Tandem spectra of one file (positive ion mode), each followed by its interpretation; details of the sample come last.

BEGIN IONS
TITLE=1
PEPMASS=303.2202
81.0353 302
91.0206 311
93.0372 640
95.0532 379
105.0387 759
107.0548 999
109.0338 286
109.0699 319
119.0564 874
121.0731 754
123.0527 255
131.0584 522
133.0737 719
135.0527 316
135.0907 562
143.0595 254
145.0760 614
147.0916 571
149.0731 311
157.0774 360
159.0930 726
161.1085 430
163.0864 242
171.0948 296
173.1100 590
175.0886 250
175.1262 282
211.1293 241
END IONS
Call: Not annotated. RT = 7.6 min

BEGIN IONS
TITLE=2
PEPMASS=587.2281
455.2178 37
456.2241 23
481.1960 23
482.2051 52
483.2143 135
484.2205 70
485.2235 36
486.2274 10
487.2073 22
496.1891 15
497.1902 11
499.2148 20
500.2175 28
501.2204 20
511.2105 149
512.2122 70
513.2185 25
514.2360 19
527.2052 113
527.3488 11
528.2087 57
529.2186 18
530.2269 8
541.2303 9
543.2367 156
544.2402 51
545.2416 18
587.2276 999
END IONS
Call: Mass differences fit CO2 to 543.2367, C2H4O2 to 527.2052. RT = 7.7 min

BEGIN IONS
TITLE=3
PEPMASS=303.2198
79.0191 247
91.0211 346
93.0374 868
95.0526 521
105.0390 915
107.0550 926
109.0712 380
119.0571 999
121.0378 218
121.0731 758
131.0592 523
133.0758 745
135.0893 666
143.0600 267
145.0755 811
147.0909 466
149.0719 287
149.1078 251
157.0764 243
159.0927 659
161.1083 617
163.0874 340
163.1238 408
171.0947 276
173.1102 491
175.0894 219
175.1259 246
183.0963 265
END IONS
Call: Fragments with one fitting formula: 157.0764 C10H9N2+, 149.1078 C9H13N2+. RT = 7.7 min

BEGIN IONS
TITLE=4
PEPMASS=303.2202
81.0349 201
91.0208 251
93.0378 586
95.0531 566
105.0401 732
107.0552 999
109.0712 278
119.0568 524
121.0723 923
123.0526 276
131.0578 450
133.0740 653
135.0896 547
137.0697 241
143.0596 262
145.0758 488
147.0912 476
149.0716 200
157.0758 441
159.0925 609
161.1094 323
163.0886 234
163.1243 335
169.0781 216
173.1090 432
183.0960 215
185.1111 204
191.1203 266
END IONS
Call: No annotation. RT = 7.7 min

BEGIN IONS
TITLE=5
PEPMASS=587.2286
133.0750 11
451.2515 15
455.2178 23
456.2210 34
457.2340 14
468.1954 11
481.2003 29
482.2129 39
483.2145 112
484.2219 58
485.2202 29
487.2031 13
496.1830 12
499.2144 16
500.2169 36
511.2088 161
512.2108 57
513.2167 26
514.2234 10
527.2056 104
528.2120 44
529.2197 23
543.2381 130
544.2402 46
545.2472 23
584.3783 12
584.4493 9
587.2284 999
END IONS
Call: Mass differences fit CO2 to 543.2381, C2H4O2 to 527.2056. Tentative formulas, best first: C26H39N2O11S+ (score 0.20, explains 84%). RT = 7.7 min

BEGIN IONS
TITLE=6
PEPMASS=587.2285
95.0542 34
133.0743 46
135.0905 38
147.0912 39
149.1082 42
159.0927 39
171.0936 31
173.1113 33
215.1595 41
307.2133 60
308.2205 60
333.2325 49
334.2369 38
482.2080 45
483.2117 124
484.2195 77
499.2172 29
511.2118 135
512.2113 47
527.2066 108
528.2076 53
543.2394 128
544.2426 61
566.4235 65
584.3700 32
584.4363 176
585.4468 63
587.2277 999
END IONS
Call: Mass differences fit C2H4O2 to 527.2066. Fragments with one fitting formula: 147.0912 C9H11N2+. RT = 7.7 min

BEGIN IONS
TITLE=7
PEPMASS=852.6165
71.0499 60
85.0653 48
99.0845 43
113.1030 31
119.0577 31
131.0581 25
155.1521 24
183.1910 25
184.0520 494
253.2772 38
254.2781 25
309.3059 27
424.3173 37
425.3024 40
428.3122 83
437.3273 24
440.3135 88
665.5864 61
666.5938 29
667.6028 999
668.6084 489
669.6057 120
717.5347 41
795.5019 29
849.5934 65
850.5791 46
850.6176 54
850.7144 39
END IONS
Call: Best ion formula, uncertain: C48H87NO9P+. RT = 7.9 min.
Fragment ions: 71.0499: C4H7O+; 85.0653: C5H9O+; 428.3122: C20H47NO6P+; 440.3135: C21H47NO6P+; 667.6028: C45H79O3+; 717.5347: C47H74O3P+

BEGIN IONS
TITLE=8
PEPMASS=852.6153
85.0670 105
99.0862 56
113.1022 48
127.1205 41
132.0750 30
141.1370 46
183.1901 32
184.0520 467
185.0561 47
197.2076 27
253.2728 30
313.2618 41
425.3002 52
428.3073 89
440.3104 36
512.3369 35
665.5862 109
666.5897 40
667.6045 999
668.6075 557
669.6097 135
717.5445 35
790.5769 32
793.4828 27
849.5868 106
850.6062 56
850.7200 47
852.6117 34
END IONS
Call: Best ion formula, uncertain: C48H87NO9P+. RT = 7.9 min.
Fragment ions: 667.6045: C45H79O3+; 852.6117: C48H87NO9P+ precursor

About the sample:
Species: Sarcophyton glaucum
Mass spectrometer: maXis
Study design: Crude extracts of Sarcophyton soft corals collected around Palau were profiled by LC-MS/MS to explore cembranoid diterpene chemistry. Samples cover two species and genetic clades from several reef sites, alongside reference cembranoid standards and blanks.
This injection: method: C18 reverse phase, ESI positive, maXis; material: soft coral crude extract; strain: S. glaucum clade F; extract: dichloromethane-methanol (1:1); latitude and longitude as deposited: 7.27 N, 134.53 E; setting: Short Drop-Off
Title: Sarcophyton coral samples from Palau
